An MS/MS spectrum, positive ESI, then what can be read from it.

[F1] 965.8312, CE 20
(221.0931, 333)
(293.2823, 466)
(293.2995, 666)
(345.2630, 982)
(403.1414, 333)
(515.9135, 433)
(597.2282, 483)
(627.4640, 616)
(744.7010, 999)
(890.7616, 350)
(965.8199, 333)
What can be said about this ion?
Ion formula probably C61H109N2O6+. This ion alone may not settle the call. Estimated probability 0.83. Eluted at 8.5 min.
Assigned peaks: 221.0931: C11H13N2O3+ | 345.2630: C19H37O5+ | 627.4640: C39H63O6+ | 890.7616: C58H100NO5+ loss of C3H9NO | 965.8199: C61H109N2O6+ (precursor)

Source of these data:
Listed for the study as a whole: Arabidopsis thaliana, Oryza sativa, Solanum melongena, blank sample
Acquired on: Waters XEVO-G2QTOF
Dataset: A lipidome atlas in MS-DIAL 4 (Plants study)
